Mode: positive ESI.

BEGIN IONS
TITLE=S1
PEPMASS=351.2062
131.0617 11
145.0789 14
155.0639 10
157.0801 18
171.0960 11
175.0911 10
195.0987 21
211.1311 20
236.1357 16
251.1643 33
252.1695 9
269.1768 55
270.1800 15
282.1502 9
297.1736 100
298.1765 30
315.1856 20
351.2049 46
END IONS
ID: Mass differences fit 2 H2O to 315.1856, 3 H2O to 297.1736. Eluted at 236 s.

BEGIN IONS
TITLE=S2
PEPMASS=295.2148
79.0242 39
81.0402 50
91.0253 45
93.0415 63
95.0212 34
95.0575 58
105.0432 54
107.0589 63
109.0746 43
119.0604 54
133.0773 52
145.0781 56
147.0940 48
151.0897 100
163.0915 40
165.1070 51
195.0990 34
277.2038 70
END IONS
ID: Mass differences fit H2O to 277.2038. Small ions: 119.0604 C7H7N2+. Eluted at 229 s.

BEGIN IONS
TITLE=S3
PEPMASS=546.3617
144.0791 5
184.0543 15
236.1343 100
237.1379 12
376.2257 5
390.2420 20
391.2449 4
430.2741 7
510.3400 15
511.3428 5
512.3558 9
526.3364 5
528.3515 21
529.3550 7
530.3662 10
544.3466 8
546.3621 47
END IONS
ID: Mass differences fit H2O to 528.3515, 2 H2O to 510.3400. Eluted at 219 s.

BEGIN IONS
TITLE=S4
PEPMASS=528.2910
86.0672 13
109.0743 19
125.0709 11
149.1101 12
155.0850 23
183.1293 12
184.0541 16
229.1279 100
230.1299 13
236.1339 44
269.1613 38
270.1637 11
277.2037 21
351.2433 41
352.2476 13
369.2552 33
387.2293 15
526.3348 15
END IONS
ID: Small ions: 155.0850 C12H11+. Eluted at 200 s.

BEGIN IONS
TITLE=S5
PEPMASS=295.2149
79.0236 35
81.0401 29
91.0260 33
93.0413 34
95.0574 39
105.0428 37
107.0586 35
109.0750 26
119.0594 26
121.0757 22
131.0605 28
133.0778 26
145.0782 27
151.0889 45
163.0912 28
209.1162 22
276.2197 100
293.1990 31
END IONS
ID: Small ions: 131.0605 C8H7N2+, 121.0757 C7H9N2+. Eluted at 232 s.

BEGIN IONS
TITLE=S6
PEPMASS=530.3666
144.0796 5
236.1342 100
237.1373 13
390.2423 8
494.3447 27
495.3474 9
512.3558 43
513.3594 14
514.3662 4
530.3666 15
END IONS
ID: Mass differences fit H2O to 512.3558, 2 H2O to 494.3447. Eluted at 236 s.

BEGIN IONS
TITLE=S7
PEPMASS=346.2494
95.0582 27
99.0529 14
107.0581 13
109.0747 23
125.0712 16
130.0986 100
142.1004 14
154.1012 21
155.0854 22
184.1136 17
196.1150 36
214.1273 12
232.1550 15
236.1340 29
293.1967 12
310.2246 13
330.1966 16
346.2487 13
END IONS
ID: Small ions: 155.0854 C12H11+, 125.0712 C6H9N2O+. Eluted at 200 s.

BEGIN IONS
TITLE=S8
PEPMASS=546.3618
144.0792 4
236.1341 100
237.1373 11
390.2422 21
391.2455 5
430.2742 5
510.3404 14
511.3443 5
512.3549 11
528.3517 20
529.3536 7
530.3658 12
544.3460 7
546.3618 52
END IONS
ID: Mass differences fit H2O to 528.3517, 2 H2O to 510.3404. Eluted at 217 s.

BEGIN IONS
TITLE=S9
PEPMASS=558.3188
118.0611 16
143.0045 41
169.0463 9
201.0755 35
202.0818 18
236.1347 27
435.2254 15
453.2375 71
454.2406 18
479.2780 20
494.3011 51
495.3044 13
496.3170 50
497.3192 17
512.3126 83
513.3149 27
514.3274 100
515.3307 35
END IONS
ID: Mass differences fit CO2 to 514.3274, CH2O2 to 512.3126, CH2O2 + H2O to 494.3011. Eluted at 202 s.

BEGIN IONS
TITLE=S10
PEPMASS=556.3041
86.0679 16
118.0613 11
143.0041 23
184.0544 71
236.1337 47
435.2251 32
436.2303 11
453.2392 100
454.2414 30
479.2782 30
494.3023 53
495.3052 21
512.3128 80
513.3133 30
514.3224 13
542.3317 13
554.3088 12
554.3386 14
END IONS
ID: Mass differences fit CO2 to 512.3128. Eluted at 208 s.

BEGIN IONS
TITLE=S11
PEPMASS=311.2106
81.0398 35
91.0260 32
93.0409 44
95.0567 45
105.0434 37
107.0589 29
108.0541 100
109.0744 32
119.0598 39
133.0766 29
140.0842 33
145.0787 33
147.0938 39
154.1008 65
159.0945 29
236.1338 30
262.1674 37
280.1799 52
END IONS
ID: Small ions: 119.0598 C7H7N2+. Eluted at 225 s.

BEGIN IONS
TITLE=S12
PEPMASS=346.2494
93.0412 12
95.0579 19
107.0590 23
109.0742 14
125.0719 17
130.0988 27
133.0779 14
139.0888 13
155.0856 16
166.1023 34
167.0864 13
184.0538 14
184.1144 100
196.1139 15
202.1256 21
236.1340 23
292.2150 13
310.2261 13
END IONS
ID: Small ions: 167.0864 C13H11+, 155.0856 C12H11+. Eluted at 202 s.

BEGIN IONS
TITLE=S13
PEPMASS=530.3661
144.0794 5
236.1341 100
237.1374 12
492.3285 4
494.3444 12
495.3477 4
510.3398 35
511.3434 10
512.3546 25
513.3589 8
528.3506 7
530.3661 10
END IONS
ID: Mass differences fit H2O to 512.3546, 2 H2O to 494.3444. Eluted at 233 s.

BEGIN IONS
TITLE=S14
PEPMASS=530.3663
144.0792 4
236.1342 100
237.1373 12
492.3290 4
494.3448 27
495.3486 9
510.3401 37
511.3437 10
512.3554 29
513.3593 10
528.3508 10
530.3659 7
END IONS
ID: Mass differences fit H2O to 512.3554, 2 H2O to 494.3448. Eluted at 227 s.

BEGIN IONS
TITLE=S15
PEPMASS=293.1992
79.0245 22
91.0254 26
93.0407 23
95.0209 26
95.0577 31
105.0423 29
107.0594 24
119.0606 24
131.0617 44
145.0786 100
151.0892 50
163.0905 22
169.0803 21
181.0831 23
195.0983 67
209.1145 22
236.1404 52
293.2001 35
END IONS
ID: Small ions: 119.0606 C7H7N2+. Eluted at 235 s.

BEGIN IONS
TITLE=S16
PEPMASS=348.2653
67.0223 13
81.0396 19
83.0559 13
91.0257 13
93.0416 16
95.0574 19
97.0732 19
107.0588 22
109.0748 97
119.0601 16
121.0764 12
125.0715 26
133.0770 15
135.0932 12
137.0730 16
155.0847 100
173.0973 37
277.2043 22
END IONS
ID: Tentative composition C20H34N3O2+. This ion alone may not settle the call. Eluted at 231 s.

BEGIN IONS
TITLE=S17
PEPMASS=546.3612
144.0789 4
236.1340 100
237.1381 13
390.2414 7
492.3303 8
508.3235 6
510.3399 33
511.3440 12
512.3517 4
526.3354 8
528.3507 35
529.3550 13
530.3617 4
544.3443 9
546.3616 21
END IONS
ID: Mass differences fit H2O to 528.3507, 2 H2O to 510.3399. Eluted at 204 s.

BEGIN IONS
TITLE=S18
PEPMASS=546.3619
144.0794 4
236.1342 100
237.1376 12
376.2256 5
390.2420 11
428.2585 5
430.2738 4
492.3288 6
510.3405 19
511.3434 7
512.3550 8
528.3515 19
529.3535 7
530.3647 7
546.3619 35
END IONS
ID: Mass differences fit H2O to 528.3515, 2 H2O to 510.3405. Eluted at 214 s.

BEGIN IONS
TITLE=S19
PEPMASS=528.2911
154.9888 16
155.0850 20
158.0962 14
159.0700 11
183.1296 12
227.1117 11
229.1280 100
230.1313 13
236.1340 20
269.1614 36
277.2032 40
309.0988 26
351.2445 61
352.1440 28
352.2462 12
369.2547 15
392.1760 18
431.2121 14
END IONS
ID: Small ions: 158.0962 C11H12N+, 155.0850 C12H11+. Eluted at 203 s.

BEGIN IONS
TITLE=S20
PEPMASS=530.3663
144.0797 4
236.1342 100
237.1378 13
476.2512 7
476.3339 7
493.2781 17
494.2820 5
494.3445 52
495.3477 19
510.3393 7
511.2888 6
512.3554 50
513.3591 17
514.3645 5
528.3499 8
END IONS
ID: Mass differences fit H2O to 512.3554, 2 H2O to 494.3445. Eluted at 222 s.

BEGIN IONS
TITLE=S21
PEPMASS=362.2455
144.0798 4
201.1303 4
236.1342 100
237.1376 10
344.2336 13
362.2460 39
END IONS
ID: Tentative composition C20H32N3O3+. Much of the strong signal is not assigned to this ion. Eluted at 214 s.

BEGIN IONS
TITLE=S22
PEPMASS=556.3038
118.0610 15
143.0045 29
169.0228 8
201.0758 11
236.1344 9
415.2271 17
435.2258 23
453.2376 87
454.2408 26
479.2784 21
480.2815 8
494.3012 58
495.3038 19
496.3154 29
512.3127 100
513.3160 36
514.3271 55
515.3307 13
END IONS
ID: Mass differences fit CO2 to 512.3127. Eluted at 205 s.

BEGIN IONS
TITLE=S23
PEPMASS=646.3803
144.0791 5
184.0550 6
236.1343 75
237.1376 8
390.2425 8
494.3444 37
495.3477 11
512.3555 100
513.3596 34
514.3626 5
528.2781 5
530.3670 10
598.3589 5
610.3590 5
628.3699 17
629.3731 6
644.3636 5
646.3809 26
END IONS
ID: Mass differences fit H2O to 628.3699. Eluted at 223 s.

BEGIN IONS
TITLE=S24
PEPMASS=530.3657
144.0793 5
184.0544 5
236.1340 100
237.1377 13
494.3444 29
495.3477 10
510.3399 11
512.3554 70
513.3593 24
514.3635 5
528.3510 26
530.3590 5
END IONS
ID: Mass differences fit H2O to 512.3554, 2 H2O to 494.3444. Eluted at 216 s.

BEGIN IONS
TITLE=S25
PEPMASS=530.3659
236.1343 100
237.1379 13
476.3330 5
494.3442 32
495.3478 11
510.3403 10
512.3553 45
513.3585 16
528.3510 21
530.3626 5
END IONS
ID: Mass differences fit H2O to 512.3553, 2 H2O to 494.3442. Eluted at 219 s.

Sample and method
Sample origin: Cortinarius caperatus
MS platform: impact HD
This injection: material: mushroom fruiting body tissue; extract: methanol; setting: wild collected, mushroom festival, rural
Data set: Mount Pisgah Mushrooms 2019 Samples
MassIVE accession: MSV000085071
